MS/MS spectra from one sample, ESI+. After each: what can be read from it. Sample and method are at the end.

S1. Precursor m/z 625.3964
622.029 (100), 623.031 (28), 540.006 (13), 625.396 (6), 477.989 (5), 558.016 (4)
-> Tentative composition C34H57O10+. This spectrum alone may not be enough to confirm it. Some main peaks are unassigned, so the spectrum may be mixed. Retention 9.7 min.

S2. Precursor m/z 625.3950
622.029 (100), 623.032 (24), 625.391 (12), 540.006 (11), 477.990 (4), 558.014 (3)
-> Tentative composition C34H57O10+. This spectrum alone may not be enough to confirm it. Some main peaks are unassigned, so the spectrum may be mixed. Retention 10.3 min.

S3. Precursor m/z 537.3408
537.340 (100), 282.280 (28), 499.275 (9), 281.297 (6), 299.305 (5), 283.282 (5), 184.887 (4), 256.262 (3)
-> Tentative composition C28H50NaO8+. This ion alone may not settle the call. Retention 9.6 min.

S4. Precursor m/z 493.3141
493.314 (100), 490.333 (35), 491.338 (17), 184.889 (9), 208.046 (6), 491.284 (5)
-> Composition C26H46NaO7+; not identified further. This ion alone may not settle the call. Retention 9.5 min.

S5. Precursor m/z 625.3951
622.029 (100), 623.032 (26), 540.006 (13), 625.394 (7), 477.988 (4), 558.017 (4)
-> Tentative composition C34H57O10+. This spectrum alone may not be enough to confirm it. Some main peaks are unassigned, so the spectrum may be mixed. Retention 9.7 min.

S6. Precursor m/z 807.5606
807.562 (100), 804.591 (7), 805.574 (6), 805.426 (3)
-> Composition C44H80NaO11+; not identified further. This ion alone may not settle the call. Retention 9.5 min.

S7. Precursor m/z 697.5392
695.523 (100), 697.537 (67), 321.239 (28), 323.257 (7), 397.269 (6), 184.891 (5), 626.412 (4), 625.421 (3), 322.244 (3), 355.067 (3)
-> Tentative composition C42H74NaO6+. Retention 9.6 min.

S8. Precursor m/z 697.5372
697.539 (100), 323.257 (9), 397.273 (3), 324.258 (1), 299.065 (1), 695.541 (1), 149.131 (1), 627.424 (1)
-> Tentative composition C42H74NaO6+. This ion alone may not settle the call. Confidence 0.73. Retention 9.6 min.

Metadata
Organism: Homo sapiens
MS platform: maXis
Study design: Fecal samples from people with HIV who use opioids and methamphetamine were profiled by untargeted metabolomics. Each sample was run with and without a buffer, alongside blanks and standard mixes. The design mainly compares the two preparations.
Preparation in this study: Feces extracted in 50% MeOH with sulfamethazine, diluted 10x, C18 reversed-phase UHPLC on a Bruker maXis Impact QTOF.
Method: C18 RP-UHPLC, Bruker maXis Impact
Clinical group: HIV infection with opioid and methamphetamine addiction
Material: feces
Treatment: with buffer
Extract: 50% methanol
Dataset: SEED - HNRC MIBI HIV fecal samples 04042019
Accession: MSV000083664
